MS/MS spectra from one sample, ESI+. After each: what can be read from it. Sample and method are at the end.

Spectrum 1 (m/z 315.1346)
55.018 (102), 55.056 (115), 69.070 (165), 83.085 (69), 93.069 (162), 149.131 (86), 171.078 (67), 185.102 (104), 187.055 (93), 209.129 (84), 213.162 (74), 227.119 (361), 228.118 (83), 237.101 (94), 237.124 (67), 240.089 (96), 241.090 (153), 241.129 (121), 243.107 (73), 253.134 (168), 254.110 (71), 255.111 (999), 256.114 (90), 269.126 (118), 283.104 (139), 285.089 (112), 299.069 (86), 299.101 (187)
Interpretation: By mass alone: 93.069 C7H9+, 83.085 C6H11+, 69.070 C5H9+, 55.018 C3H3O+.

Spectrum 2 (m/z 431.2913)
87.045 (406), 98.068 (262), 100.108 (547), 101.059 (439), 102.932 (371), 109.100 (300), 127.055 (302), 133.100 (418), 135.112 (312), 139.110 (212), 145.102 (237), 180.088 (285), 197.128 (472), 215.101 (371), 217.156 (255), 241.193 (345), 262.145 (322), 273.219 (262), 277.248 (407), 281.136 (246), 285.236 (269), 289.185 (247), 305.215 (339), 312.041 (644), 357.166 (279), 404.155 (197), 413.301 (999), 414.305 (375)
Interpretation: Precursor loses C6H10O4 to 285.236. By mass alone: 145.102 C11H13+, 135.112 C5H15N2O2+, 87.045 C4H7O2+.

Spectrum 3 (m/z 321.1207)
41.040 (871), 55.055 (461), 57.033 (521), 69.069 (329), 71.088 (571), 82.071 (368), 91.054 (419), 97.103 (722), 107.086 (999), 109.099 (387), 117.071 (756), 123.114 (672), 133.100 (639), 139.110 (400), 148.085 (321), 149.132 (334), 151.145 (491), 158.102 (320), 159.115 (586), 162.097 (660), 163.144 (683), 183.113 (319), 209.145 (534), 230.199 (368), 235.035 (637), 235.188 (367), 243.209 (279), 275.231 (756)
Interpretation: By mass alone: 163.144 C7H19N2O2+, 91.054 C7H7+, 69.069 C5H9+, 57.033 C3H5O+. Often a marker: 91.054 (benzyl or tropylium); isomers are possible.

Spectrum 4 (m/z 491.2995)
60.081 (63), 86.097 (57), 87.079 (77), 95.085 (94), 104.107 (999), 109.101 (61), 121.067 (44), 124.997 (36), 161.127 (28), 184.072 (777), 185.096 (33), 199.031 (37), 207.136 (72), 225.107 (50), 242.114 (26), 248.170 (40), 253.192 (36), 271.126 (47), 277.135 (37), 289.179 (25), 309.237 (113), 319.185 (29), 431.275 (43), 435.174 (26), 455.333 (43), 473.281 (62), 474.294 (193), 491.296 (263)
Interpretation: By mass alone: 109.101 C8H13+, 104.107 C5H14NO+, 95.085 C7H11+, 86.097 C5H12N+, 60.081 C3H10N+. Often a marker: 104.107 (choline); isomers are possible.

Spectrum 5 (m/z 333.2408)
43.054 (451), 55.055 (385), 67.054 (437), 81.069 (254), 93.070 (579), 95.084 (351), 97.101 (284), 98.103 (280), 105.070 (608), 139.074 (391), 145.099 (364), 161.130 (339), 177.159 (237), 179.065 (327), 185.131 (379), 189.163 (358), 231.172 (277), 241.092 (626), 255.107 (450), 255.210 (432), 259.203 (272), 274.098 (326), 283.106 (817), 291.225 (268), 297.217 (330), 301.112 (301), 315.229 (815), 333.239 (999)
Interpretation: By mass alone: 105.070 C8H9+, 97.101 C7H13+, 93.070 C7H9+, 67.054 C5H7+, 55.055 C4H7+, 43.054 C3H7+.

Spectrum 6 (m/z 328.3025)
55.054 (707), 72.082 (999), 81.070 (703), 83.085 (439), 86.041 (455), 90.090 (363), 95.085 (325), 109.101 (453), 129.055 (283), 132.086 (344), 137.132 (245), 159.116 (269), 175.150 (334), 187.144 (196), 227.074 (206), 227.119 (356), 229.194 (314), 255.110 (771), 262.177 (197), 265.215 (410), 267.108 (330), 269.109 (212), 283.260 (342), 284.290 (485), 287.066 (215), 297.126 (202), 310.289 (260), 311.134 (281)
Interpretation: By mass alone: 109.101 C8H13+, 95.085 C7H11+, 83.085 C6H11+, 81.070 C6H9+, 55.054 C4H7+.

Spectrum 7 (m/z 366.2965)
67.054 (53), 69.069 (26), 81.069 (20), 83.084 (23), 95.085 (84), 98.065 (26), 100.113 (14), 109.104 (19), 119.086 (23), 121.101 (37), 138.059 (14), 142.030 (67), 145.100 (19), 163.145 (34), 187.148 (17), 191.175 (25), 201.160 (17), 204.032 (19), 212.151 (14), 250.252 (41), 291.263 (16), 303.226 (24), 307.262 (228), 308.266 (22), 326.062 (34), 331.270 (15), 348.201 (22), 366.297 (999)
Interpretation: By mass alone: 121.101 C9H13+, 119.086 C9H11+, 95.085 C7H11+, 67.054 C5H7+.

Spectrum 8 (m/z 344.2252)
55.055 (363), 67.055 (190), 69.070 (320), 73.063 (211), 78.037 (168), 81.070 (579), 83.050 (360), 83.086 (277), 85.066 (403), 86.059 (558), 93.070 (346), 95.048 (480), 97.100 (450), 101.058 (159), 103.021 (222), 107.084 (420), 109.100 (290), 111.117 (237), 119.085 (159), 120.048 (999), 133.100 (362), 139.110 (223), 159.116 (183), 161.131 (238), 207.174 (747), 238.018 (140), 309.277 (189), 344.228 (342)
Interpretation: C18H34NO3S+; most likely C18H33NO3S as [M+H]+. No structure assigned.
Annotated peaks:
- m/z 55.055 C4H7+
- m/z 67.055 C5H7+
- m/z 69.070 C5H9+
- m/z 78.037 C2H8NS+
- m/z 81.070 C6H9+
- m/z 83.086 C6H11+
- m/z 86.059 C4H8NO+
- m/z 93.070 C7H9+
- m/z 95.048 C6H7O+
- m/z 97.100 C7H13+
- m/z 103.021 C4H7OS+
- m/z 111.117 C8H15+
- m/z 119.085 C9H11+
- m/z 120.048 C4H10NOS+
- m/z 133.100 C10H13+
- m/z 159.116 C12H15+
- m/z 207.174 C14H23O+
- m/z 344.228 C18H34NO3S+ (precursor)

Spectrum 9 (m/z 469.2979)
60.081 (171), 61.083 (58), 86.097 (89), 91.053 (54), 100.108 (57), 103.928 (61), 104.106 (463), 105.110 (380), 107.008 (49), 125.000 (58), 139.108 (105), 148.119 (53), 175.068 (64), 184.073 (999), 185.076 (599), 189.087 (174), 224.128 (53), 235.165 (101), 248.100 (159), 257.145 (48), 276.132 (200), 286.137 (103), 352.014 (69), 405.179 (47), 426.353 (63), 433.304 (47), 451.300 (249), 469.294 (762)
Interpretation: By mass alone: 104.106 C5H14NO+, 60.081 C3H10N+. Often a marker: 104.106 (choline); isomers are possible.

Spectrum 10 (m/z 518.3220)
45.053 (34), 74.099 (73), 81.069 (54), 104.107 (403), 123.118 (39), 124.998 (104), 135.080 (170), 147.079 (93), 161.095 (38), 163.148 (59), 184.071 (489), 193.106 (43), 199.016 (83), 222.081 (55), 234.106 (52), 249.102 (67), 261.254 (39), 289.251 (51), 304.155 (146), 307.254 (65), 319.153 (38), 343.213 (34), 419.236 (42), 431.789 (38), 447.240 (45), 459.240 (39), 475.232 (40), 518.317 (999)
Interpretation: By mass alone: 163.148 C12H19+, 104.107 C5H14NO+. Often a marker: 104.107 (choline); isomers are possible.

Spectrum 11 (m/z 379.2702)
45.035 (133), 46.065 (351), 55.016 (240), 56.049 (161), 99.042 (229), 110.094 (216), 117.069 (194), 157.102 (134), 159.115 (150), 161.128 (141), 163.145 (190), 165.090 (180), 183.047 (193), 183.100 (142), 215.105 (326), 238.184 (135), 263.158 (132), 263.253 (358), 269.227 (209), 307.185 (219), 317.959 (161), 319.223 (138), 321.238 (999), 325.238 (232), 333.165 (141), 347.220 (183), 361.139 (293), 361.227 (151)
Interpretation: Precursor loses 3 H2O to 325.238. By mass alone: 161.128 C7H17N2O2+, 157.102 C12H13+, 117.069 C9H9+, 56.049 C3H6N+, 46.065 C2H8N+.

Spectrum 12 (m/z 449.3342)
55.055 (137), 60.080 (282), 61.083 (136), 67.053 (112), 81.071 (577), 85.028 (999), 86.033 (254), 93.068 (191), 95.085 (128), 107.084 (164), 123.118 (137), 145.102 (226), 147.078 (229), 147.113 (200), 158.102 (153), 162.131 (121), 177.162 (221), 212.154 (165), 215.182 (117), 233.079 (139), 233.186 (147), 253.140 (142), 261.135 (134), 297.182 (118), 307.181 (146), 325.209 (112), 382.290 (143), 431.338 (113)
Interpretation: By mass alone: 145.102 C11H13+, 95.085 C7H11+, 85.028 C4H5O2+. Often a marker: 85.028 (the acylcarnitine marker); isomers are possible.

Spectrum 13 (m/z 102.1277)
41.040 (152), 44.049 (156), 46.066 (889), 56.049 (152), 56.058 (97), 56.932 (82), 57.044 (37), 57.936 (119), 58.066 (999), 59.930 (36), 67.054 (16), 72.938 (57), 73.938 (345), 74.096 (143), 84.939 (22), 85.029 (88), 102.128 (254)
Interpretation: Tentative composition C6H16N+. The call may need more than this one scan.
Annotated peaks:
- m/z 44.049 C2H6N+
- m/z 46.066 C2H8N+
- m/z 58.066 C3H8N+
- m/z 74.096 C4H12N+
- m/z 102.128 C6H16N+ (precursor)
Structure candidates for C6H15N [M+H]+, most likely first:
- Triethylamine, CCN(CC)CC 32%
- none of these 68%

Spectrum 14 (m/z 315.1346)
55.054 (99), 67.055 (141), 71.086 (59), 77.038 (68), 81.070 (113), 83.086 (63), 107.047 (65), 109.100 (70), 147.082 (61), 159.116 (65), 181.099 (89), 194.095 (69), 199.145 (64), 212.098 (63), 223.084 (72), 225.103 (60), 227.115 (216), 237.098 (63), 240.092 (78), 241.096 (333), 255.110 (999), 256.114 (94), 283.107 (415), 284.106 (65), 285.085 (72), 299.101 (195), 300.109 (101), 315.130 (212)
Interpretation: By mass alone: 159.116 C12H15+, 109.100 C8H13+, 83.086 C6H11+, 81.070 C6H9+, 77.038 C6H5+, 71.086 C5H11+, 67.055 C5H7+, 55.054 C4H7+.

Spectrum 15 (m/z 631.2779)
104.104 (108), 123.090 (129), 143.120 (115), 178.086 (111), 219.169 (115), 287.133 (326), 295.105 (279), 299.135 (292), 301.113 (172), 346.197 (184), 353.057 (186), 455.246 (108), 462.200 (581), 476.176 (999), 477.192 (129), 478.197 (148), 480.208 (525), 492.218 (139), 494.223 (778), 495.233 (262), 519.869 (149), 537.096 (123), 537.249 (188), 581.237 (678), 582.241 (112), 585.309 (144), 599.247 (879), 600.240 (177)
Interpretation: C34H39N4O8+; most likely C34H38N4O8 as [M+H]+. No structure assigned. Class: Tetrapyrroles and derivatives.
Annotated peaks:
- m/z 178.086 C10H12NO2+
- m/z 287.133 C11H19N4O5+
- m/z 295.105 C14H17NO6+•
- m/z 299.135 C12H19N4O5+
- m/z 301.113 C11H17N4O6+
- m/z 346.197 C15H28N3O6+
- m/z 455.246 C33H31N2+
- m/z 478.197 C26H28N3O6+
- m/z 480.208 C33H26N3O+
- m/z 492.218 C32H30NO4+
- m/z 495.233 C27H33N3O6+•
- m/z 581.237 C33H33N4O6+
- m/z 599.247 C33H35N4O7+

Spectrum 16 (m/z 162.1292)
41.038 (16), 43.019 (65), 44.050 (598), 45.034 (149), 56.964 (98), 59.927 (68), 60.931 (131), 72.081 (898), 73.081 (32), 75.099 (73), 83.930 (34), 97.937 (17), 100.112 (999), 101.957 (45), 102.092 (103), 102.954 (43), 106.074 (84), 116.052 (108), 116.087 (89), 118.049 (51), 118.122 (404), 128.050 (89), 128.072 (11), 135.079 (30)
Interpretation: By mass alone: 100.112 C6H14N+, 72.081 C4H10N+, 44.050 C2H6N+.

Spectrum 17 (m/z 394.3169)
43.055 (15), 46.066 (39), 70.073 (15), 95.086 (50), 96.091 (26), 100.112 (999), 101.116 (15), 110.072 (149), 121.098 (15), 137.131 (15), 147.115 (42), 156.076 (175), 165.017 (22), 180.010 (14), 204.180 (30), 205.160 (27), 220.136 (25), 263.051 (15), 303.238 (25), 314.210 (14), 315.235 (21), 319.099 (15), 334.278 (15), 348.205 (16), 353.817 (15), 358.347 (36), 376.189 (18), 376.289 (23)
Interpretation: By mass alone: 156.076 C6H10N3O2+, 100.112 C6H14N+, 95.086 C7H11+.

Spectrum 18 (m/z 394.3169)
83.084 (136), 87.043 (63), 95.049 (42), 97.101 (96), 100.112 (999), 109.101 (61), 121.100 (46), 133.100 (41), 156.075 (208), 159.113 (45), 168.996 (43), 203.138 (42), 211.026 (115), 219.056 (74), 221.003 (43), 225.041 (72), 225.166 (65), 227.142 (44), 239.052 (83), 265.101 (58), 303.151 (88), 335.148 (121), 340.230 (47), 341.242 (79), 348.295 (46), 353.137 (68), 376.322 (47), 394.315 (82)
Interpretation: By mass alone: 109.101 C8H13+, 100.112 C6H14N+, 97.101 C7H13+, 87.043 C4H7O2+.

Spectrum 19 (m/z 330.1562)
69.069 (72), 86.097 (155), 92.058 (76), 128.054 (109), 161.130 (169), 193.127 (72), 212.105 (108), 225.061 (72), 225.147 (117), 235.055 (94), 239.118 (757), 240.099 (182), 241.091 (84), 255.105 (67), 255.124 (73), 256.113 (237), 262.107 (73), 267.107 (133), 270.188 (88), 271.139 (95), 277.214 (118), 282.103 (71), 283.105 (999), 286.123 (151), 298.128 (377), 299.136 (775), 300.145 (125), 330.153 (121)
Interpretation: By mass alone: 86.097 C5H12N+. Often a marker: 86.097 (leucine or isoleucine immonium); isomers are possible.

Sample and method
Species: Homo sapiens
Instrument: 6545 Q-TOF LC/MS
Data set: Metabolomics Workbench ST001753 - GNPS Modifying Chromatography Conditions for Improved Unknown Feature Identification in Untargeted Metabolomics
Keywords: GNPS
